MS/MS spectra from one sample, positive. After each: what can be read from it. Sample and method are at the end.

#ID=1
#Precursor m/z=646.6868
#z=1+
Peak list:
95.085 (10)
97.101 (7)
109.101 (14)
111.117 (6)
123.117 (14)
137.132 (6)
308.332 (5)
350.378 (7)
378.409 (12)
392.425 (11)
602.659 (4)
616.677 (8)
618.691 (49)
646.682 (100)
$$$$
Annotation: Low-mass fragments fit 137.132 C10H17+, 123.117 C9H15+, 111.117 C8H15+, 109.101 C8H13+, 97.101 C7H13+, 95.085 C7H11+. No confident formula. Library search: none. Observed at 4298 s.

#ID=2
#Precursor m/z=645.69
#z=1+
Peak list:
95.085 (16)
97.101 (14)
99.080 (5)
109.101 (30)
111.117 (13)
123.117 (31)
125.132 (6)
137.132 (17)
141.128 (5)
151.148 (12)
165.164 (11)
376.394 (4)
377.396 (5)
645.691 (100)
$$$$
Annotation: Low-mass fragments fit 165.164 C12H21+, 151.148 C11H19+, 141.128 C9H17O+, 137.132 C10H17+, 125.132 C9H17+, 123.117 C9H15+, 111.117 C8H15+, 109.101 C8H13+, 99.080 C6H11O+, 97.101 C7H13+, 95.085 C7H11+. No confident formula. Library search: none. Observed at 4298 s.

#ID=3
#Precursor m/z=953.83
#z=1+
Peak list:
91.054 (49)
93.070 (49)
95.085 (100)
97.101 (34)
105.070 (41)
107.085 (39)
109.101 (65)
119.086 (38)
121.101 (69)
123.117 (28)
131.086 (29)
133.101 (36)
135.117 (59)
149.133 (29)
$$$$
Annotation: Best ion formula, uncertain: C61H110NO6+. Observed at 4307 s.

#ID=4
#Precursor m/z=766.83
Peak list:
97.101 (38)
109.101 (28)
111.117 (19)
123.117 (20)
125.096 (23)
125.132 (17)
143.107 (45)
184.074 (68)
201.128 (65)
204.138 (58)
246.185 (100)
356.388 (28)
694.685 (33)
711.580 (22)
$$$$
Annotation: Low-mass fragments fit 143.107 C8H15O2+, 125.132 C9H17+, 125.096 C8H13O+, 123.117 C9H15+, 111.117 C8H15+, 109.101 C8H13+, 97.101 C7H13+. No confident formula. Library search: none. Observed at 4308 s.

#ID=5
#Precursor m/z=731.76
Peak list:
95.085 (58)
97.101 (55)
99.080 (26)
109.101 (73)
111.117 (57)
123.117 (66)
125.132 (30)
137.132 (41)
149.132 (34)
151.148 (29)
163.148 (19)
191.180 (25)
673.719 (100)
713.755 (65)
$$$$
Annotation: Low-mass fragments fit 163.148 C12H19+, 151.148 C11H19+, 149.132 C11H17+, 137.132 C10H17+, 125.132 C9H17+, 123.117 C9H15+, 111.117 C8H15+, 109.101 C8H13+, 97.101 C7H13+, 95.085 C7H11+. No confident formula. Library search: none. Observed at 4312 s.

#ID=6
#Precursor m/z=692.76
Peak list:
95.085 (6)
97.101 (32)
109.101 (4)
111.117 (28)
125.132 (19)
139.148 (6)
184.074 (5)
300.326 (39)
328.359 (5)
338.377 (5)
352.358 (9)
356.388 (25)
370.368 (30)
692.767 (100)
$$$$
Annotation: Likely inorganic or metal-containing ion. A better scan would help confirm this. Estimated probability 0.78. Observed at 4315 s.

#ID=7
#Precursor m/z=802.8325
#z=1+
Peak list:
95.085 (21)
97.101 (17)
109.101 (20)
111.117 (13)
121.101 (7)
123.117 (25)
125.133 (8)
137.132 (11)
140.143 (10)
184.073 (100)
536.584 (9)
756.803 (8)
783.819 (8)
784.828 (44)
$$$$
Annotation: Low-mass fragments fit 140.143 C9H18N+, 137.132 C10H17+, 125.133 C9H17+, 123.117 C9H15+, 121.101 C9H13+, 111.117 C8H15+, 109.101 C8H13+, 97.101 C7H13+, 95.085 C7H11+. No confident formula. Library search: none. Observed at 4319 s.

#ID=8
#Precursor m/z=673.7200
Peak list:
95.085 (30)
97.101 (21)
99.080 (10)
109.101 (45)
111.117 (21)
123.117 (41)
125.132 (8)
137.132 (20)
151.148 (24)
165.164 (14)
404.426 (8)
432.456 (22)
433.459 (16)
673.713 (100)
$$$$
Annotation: Low-mass fragments fit 165.164 C12H21+, 151.148 C11H19+, 137.132 C10H17+, 125.132 C9H17+, 123.117 C9H15+, 111.117 C8H15+, 109.101 C8H13+, 97.101 C7H13+, 95.085 C7H11+. No confident formula. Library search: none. Observed at 4320 s.

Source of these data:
Organism: Homo sapiens
Acquired on: LTQ Orbitrap Velos
Preparation in this study: MPLEx chloroform/methanol extraction, lipid (organic) phase analysed by LC-MS/MS on LTQ Orbitrap Velos, HSS T3 column, positive mode.
Run details: treatment: icMERS-CoV infection; extract: MPLEx chloroform phase (lipids); material: primary human microvascular endothelial cells; time: 48 h; method: lipidomics, positive mode, HSS T3 column, LTQ Orbitrap Velos
Project: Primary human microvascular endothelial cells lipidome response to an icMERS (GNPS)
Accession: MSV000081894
